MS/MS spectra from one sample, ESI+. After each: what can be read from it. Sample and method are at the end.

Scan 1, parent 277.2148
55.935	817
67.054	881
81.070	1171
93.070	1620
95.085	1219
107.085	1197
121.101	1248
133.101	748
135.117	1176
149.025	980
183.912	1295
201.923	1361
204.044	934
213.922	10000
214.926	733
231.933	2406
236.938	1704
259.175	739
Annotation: Composition C18H29O2+; not identified further. Much of the strong signal is not assigned to this ion. RT 238 s.

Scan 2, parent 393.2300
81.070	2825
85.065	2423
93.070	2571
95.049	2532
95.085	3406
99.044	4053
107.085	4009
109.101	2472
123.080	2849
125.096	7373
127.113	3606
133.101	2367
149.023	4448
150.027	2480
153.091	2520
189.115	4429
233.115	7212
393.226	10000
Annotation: Small ions: 127.113 C8H15O+, 107.085 C8H11+, 81.070 C6H9+. Formula: undetermined. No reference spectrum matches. RT 239 s.

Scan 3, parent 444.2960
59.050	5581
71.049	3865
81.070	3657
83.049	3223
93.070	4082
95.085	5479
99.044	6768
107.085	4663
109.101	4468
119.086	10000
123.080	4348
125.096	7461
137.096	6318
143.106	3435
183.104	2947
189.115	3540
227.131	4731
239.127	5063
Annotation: Tentative composition C23H42NO7+. Another ion of the same compound would help confirm this. (p = 0.66). RT 239 s.

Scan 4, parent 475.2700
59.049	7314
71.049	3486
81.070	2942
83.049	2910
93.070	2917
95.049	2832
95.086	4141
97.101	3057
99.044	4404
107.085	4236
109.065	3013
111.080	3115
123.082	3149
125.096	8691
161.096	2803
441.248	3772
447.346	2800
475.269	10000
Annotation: Small ions: 107.085 C8H11+, 95.086 C7H11+, 59.049 C3H7O+. Formula: undetermined. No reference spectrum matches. RT 239 s.

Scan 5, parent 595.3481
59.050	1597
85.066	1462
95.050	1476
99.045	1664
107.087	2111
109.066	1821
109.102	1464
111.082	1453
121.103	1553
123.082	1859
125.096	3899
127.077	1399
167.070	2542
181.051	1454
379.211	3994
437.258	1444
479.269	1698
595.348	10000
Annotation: Small ions: 109.066 C7H9O+, 107.087 C8H11+, 99.045 C5H7O2+. Formula: undetermined. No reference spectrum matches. RT 241 s.

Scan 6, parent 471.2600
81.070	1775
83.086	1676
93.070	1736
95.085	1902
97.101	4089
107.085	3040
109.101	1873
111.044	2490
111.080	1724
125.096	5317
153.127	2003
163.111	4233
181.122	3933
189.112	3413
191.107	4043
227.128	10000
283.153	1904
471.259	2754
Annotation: Tentative composition C24H39O9+. (p = 0.88). RT 241 s.

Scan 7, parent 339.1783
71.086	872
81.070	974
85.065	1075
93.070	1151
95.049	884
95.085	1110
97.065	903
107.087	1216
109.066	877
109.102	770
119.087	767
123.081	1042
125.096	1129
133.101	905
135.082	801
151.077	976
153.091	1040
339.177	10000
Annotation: Tentative composition C16H28NaO6+. Another ion of the same compound would help confirm this. (p = 0.52). RT 241 s.

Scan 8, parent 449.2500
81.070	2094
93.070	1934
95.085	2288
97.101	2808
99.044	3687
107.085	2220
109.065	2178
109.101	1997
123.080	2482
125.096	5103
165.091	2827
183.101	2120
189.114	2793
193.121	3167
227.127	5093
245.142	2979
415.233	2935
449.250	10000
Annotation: Likely formula C23H38O7 ([M+Na]+, ion C23H38NaO7+). This scan alone may not settle the call. (p = 0.72). RT 241 s.

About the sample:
Species: Homo sapiens
Acquired on: Q Exactive
Preparation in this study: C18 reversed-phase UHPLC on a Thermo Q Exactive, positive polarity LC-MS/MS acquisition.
Method: C18 RP-UHPLC, positive mode, Q Exactive
Material: feces
Data set: ONR HumanStudy
Accession: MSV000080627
